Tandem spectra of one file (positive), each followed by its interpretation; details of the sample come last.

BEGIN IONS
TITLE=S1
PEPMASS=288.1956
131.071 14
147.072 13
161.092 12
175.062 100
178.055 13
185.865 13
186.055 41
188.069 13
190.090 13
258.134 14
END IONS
The ion is C18H26NO2+. Much of the strong signal is not assigned to this ion. RT = 12.6 min

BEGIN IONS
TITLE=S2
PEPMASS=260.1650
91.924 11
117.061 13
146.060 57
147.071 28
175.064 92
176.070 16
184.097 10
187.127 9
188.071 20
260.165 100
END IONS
[M+H]+ of C16H21NO2; probably 2-heptyl-3-hydroxy-4(1H)-Quinolone, CCCCCCCc1nc2ccccc2c(O)c1O or a near isomer. RT = 12.3 min.
Ranked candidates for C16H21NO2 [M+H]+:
2-heptyl-3-hydroxy-4(1H)-Quinolone, CCCCCCCc1nc2ccccc2c(O)c1O (43%)
other (57%)
Peaks:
m/z 146.060 C9H8NO+
m/z 176.070 C10H10NO2+ (loss of C6H12)
m/z 188.071 C11H10NO2+ (loss of C5H12)
m/z 260.165 C16H22NO2+ precursor

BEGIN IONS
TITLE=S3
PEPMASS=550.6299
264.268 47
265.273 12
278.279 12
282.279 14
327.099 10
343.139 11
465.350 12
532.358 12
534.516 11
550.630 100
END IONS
Tentative composition C38H80N+. RT = 12.5 min

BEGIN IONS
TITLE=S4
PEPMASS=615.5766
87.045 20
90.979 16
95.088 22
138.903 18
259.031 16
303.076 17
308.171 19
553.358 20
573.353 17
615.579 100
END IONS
Tentative composition C38H76N2NaO2+. Another ion of the same compound would help confirm this. Much of the strong signal is not assigned to this ion. RT = 13.1 min

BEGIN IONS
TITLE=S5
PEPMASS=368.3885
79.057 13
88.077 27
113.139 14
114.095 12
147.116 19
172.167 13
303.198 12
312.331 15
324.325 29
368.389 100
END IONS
Likely formula C24H49NO ([M+H]+, ion C24H50NO+). RT = 11.8 min

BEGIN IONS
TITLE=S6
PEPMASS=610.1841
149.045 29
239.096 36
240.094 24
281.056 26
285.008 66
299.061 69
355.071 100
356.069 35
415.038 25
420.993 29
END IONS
Reads as siloxane background ion. This scan alone may not settle the call. RT = 12.5 min

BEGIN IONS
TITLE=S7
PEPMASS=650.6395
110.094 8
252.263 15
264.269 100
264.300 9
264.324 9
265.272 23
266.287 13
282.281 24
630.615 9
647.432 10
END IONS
Tentatively the lipid Cer 42:1;O2 (C42H83NO3, [M+H]+). This scan alone may not settle the call. RT = 11.6 min.
Peaks:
m/z 264.269 C18H34N+
m/z 266.287 C18H36N+
m/z 282.281 C18H36NO+

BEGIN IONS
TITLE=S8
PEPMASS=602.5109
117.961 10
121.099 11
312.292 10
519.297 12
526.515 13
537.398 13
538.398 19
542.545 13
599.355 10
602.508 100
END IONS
Tentative composition C36H69NNaO4+. Another ion of the same compound would help confirm this. RT = 12.9 min

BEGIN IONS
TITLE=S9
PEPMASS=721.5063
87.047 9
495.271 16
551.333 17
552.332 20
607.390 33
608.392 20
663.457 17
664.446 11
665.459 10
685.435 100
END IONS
Tentative composition C44H70N2O4P+. Another ion of the same compound would help confirm this. RT = 12.9 min.
Peaks:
m/z 551.333 C34H48O4P+
m/z 607.390 C38H56O4P+
m/z 608.392 C37H55NO4P+
m/z 663.457 C42H64O4P+ (loss of C2H6N2)
m/z 664.446 C41H63NO4P+ (loss of C3H7N)

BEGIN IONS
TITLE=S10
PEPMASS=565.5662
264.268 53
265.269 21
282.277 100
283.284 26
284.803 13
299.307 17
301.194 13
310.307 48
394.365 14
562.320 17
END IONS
Tentative composition C36H73N2O2+. This scan alone may not settle the call. Much of the strong signal is not assigned to this ion. RT = 11.4 min

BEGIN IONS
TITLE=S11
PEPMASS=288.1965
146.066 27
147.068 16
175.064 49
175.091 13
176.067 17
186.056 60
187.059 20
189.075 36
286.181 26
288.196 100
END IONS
The ion is C18H26NO2+. Much of the strong signal is not assigned to this ion. RT = 12.2 min

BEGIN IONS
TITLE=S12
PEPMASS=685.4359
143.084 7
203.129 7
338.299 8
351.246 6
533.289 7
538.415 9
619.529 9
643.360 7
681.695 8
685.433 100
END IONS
The ion is C42H63NaO4P+. Another ion of the same compound would help confirm this. RT = 12.8 min

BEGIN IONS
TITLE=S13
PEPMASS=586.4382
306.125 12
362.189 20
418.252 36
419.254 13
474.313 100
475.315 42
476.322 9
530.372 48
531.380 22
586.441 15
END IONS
Likely formula C36H60NO3P ([M+H]+, ion C36H61NO3P+). Likely class: Benzene and substituted derivatives. RT = 11.7 min.
Ranked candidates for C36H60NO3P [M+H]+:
CCCCN(CCCC)P(=O)(Oc1ccc(C(C)(C)C)cc1C(C)(C)C)Oc1ccc(C(C)(C)C)cc1C(C)(C)C (in silico) (11%)
CC(C)(C)c1cc(C(C)(C)C)c(OP(N)(=O)Oc2c(C(C)(C)C)cc(C(C)(C)C)cc2C(C)(C)C)c(C(C)(C)C)c1 (in silico) (3%)
other (86%)
Peaks:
m/z 306.125 C16H21NO3P+
m/z 362.189 C20H29NO3P+
m/z 418.252 C24H37NO3P+
m/z 474.313 C28H45NO3P+
m/z 530.372 C32H53NO3P+ (loss of C4H8)
m/z 586.441 C36H61NO3P+ precursor

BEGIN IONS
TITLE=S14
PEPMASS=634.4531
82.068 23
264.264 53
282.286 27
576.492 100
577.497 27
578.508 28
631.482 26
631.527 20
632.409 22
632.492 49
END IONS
Tentative composition C33H64NO10+. This spectrum alone may not be enough to confirm it. Much of the strong signal is not assigned to this ion. RT = 11.8 min

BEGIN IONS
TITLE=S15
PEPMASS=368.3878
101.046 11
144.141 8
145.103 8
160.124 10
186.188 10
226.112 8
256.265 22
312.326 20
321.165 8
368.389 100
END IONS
Tentative composition C24H50NO+. RT = 11.0 min

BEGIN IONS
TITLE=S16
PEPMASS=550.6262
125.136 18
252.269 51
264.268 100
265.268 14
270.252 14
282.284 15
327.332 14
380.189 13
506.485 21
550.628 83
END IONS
Tentative composition C38H80N+. This scan alone may not settle the call. Much of the strong signal is not assigned to this ion. RT = 11.8 min

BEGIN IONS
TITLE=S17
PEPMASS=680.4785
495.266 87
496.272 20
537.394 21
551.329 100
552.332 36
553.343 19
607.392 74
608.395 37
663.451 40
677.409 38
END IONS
[M+NH4]+ of C42H63O4P; best candidate, uncertain: Tris(2,4-di-tert-butylphenyl)phosphate, CC(C)(C)c1ccc(OP(=O)(Oc2ccc(C(C)(C)C)cc2C(C)(C)C)Oc2ccc(C(C)(C)C)cc2C(C)(C)C)c(C(C)(C)C)c1. RT = 12.8 min.
Ranked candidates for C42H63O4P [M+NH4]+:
Tris(2,4-di-tert-butylphenyl)phosphate, CC(C)(C)c1ccc(OP(=O)(Oc2ccc(C(C)(C)C)cc2C(C)(C)C)Oc2ccc(C(C)(C)C)cc2C(C)(C)C)c(C(C)(C)C)c1 (60%)
other (40%)
Peaks:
m/z 495.266 C30H40O4P+
m/z 551.329 C34H48O4P+
m/z 553.343 C34H50O4P+
m/z 607.392 C38H56O4P+ (loss of C4H11N)
m/z 663.451 C42H64O4P+ (loss of NH3)

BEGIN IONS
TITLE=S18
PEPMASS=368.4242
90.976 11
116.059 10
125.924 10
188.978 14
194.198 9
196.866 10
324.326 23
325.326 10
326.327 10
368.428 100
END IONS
Tentative composition C25H54N+. This scan alone may not settle the call. RT = 12.3 min

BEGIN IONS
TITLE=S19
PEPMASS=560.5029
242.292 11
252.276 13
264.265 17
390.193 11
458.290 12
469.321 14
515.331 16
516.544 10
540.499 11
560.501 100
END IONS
The ion is C34H67NNaO3+. Another ion of the same compound would help confirm this. RT = 12.5 min

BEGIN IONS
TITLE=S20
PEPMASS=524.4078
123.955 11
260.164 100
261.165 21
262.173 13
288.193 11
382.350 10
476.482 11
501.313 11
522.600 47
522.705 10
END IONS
Tentative composition C27H59NO6P+. RT = 11.5 min

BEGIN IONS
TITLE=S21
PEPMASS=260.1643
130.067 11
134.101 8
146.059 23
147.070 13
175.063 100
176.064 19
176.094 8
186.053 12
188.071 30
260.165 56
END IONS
Tentatively 2-heptyl-3-hydroxy-4(1H)-Quinolone, CCCCCCCc1nc2ccccc2c(O)c1O or a related isomer (C16H21NO2, [M+H]+). This scan alone may not settle the call. RT = 11.8 min.
Ranked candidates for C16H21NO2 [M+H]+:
2-heptyl-3-hydroxy-4(1H)-Quinolone, CCCCCCCc1nc2ccccc2c(O)c1O (39%)
other (61%)
Peaks:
m/z 146.059 C9H8NO+
m/z 188.071 C11H10NO2+ (loss of C5H12)
m/z 260.165 C16H22NO2+ precursor

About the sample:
Study organism: Homo sapiens
Acquired on: maXis
Preparation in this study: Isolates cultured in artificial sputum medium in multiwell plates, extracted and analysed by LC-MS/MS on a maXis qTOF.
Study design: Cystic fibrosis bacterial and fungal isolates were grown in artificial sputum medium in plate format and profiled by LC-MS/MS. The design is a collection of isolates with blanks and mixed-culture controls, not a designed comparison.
Material: culture
Medium: artificial sputum medium
Title: CF Strains ASM Media
MassIVE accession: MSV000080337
